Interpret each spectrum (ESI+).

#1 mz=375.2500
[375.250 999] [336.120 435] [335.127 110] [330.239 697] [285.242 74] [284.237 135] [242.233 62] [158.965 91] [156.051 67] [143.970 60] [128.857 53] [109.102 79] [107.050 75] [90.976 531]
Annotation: Composition C21H36NaO4+; not identified further. This ion alone may not settle the call. Some main peaks are unassigned, so the spectrum may be mixed. Retention 5.4 min.

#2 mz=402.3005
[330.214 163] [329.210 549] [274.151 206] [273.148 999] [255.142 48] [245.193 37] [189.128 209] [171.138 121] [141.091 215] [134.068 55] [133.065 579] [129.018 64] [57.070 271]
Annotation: Best ion formula, uncertain: C23H41NNaO3+. This ion alone may not settle the call. Estimated probability 0.58. Retention 5.6 min.
Fragment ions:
  57.070 = C4H9+
  133.065 = C9H9O+
  141.091 = C8H13O2+
  171.138 = C10H19O2+
  189.128 = C13H17O+
  273.148 = C15H22NaO3+
  329.210 = C19H30NaO3+

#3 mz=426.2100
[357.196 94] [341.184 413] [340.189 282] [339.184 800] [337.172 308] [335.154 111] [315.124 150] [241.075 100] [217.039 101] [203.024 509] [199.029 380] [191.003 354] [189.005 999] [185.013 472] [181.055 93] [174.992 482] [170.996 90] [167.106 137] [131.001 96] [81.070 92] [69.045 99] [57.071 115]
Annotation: Not annotated. Retention 5.5 min.

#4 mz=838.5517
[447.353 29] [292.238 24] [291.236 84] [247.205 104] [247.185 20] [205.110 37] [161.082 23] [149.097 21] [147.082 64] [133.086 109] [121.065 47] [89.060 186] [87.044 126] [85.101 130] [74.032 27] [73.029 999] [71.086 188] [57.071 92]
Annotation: Likely formula C42H76O15 ([M+NH4]+, ion C42H80NO15+). Estimated probability 0.85. Retention 5.4 min.
Fragment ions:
  57.071 = C4H9+
  71.086 = C5H11+
  73.029 = C3H5O2+
  85.101 = C6H13+
  87.044 = C4H7O2+
  89.060 = C4H9O2+
  121.065 = C8H9O+
  133.086 = C6H13O3+
  247.205 = C17H27O+
Chance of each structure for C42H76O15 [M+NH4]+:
  CCCCCCCCCc1ccc(OCCOCCOCCOCCOCCOCCOCCOCCOCCOCCOCCOCCOCCC(=O)O)cc1: 0.20
  CCCCCCCCCc1ccc(OCCOCCOCCOCCOCCOCCOCCOCCOCCOCCOCCOCCOCCOC=O)cc1 (in silico): 0.13
  CCCCCCCCCc1ccc(OCCOCCOCCOCCOCCOCCOCCOCCOCCOCCOCCOCCOCC(=O)OC)cc1: 0.05
  other: 0.62

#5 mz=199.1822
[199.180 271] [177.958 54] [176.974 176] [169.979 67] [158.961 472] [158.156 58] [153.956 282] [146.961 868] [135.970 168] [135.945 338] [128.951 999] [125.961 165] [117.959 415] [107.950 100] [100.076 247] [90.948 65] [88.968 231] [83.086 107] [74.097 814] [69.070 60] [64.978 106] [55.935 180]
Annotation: Best ion formula, uncertain: C11H23N2O+. A better scan would help confirm this. Some main peaks are unassigned, so the spectrum may be mixed. Retention 5.4 min.

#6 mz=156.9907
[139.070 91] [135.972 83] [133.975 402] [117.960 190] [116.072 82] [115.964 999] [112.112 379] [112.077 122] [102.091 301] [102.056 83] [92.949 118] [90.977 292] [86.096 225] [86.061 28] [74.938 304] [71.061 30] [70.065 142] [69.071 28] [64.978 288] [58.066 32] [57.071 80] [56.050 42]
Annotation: Likely inorganic or metal-containing ion. A better scan would help confirm this. Estimated probability 0.78. Retention 5.6 min.

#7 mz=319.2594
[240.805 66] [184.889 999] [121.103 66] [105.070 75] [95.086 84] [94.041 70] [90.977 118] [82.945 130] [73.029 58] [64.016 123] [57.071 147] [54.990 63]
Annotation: Not annotated. Retention 5.6 min.

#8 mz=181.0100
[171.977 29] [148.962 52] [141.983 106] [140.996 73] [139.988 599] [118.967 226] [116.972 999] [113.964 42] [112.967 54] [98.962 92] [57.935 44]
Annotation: Likely inorganic or metal-containing ion. A better scan would help confirm this. Estimated probability 0.73. Retention 5.4 min.

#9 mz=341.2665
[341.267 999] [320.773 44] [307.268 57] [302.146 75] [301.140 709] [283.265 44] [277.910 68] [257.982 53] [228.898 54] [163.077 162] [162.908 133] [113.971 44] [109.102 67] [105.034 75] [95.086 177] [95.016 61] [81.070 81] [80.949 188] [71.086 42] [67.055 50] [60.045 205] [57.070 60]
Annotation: Composition C18H38NaO4+; not identified further. This ion alone may not settle the call. Retention 5.5 min.

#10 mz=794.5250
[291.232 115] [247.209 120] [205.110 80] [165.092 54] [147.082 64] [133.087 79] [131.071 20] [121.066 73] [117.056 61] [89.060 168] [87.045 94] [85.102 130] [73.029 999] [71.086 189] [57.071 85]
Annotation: Likely formula C40H72O14 ([M+NH4]+, ion C40H76NO14+). Estimated probability 0.80. Retention 5.4 min.
Fragment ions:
  57.071 = C4H9+
  71.086 = C5H11+
  73.029 = C3H5O2+
  85.102 = C6H13+
  87.045 = C4H7O2+
  89.060 = C4H9O2+
  117.056 = C5H9O3+
  121.066 = C8H9O+
  165.092 = C10H13O2+
  291.232 = C19H31O2+
Chance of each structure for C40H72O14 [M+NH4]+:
  CCCCCCCCCc1ccc(OCCOCCOCCOCCOCCOCCOCCOCCOCCOCCOCCOCC(=O)OC)cc1: 0.12
  CCCCCCCCCc1ccc(OCCOCCOCCOCCOCCOCCOCCOCCOCCOCCOCCOCCC(=O)O)cc1: 0.10
  CCCCCCCCCc1ccc(OCCOCCOCCOCCOCCOCCOCCOCCOCCOCCOCCOCCOC=O)cc1 (in silico): 0.06
  other: 0.72

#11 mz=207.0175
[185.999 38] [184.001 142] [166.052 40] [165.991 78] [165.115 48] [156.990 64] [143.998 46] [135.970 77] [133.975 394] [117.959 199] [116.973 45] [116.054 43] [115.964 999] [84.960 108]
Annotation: Likely inorganic or metal-containing ion. Estimated probability 0.80. Retention 5.5 min.

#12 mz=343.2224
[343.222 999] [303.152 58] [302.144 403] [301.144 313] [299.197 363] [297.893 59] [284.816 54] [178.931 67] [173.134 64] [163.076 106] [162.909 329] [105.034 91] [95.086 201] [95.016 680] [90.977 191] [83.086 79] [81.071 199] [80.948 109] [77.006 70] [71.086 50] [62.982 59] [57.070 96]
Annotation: Best ion formula, uncertain: C20H32NaO3+. This ion alone may not settle the call. Some main peaks are unassigned, so the spectrum may be mixed. Retention 5.4 min.

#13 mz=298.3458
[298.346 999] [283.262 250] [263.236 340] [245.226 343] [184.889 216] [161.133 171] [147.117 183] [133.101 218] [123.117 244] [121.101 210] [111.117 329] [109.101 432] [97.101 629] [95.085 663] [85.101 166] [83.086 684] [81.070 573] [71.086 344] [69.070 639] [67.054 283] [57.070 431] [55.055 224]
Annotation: Tentative formulas, best first: C20H44N+ (82% of fragment height). Retention 5.5 min.

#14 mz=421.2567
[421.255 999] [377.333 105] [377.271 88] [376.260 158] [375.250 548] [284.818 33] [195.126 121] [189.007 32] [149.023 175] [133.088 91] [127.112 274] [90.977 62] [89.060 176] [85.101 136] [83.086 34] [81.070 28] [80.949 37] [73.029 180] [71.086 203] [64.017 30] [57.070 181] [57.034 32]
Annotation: Mass differences fit CH2O2 to 375.250. Retention 5.6 min.

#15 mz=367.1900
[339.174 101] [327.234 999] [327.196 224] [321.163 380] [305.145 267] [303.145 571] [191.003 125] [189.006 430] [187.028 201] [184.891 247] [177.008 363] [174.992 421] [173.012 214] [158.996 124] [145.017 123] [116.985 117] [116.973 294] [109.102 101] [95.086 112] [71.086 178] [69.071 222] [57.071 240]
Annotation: No annotation. Retention 5.5 min.

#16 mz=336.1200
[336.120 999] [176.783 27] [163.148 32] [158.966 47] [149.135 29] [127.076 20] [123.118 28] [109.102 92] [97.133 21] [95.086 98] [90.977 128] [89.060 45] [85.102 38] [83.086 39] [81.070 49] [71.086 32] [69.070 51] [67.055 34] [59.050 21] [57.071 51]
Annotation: Best ion formula, uncertain: C18H19NNaO4+. Estimated probability 0.56. Retention 5.6 min.
Fragment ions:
  57.071 = C4H9+
  59.050 = C3H7O+
  67.055 = C5H7+
  69.070 = C5H9+
  71.086 = C5H11+
  81.070 = C6H9+
  83.086 = C6H11+
  85.102 = C6H13+
  95.086 = C7H11+
  109.102 = C8H13+
  123.118 = C9H15+
  127.076 = C7H11O2+
  336.120 = precursor

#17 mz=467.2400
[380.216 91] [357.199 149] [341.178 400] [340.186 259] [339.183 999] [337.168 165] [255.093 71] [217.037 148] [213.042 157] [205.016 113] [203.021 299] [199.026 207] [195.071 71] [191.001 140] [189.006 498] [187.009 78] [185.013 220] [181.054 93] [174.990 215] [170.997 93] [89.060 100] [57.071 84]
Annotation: No confident match or formula. Retention 5.6 min.

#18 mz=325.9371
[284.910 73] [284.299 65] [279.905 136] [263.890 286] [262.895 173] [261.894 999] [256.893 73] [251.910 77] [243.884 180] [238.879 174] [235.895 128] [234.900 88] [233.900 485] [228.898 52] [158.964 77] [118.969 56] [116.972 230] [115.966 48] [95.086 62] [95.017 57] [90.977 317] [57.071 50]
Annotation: Likely inorganic or metal-containing ion. Estimated probability 0.80. Retention 5.6 min.

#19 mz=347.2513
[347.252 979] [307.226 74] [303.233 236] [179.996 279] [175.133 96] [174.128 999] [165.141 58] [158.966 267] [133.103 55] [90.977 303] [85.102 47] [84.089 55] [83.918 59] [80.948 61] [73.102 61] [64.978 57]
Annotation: The ion at 174.128 would be the monomer if this is a proton-bound dimer. Retention 5.5 min.

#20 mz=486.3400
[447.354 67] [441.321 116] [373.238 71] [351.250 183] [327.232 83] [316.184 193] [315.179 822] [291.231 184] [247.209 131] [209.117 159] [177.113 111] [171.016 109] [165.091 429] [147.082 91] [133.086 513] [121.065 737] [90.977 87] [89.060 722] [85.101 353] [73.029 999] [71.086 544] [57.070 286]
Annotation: Likely formula C26H44O7 ([M+NH4]+, ion C26H48NO7+). Estimated probability 0.80. Retention 5.5 min.
Fragment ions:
  57.070 = C4H9+
  71.086 = C5H11+
  73.029 = C3H5O2+
  85.101 = C6H13+
  121.065 = C8H9O+
  165.091 = C10H13O2+
  209.117 = C12H17O3+
  291.231 = C19H31O2+
  315.179 = C16H27O6+
  351.250 = C21H35O4+
  373.238 = C23H33O4+
  441.321 = C25H45O6+

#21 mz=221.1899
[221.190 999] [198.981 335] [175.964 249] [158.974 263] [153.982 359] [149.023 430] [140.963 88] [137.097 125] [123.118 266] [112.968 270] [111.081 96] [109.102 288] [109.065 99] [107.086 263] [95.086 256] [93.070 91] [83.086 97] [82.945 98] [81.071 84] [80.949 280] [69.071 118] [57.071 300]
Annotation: Likely formula C15H24O ([M+H]+, ion C15H25O+). Retention 5.4 min.

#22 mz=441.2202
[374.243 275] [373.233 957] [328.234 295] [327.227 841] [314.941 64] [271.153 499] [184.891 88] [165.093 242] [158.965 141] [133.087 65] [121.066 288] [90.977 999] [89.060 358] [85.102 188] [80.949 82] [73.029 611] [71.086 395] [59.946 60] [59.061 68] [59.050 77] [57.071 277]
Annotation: Not annotated. Retention 5.6 min.

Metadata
Instrument: Q Exactive
Run type: blank
Method: C18 RP-UHPLC, positive mode, Q Exactive
Data set: ONR HumanStudy
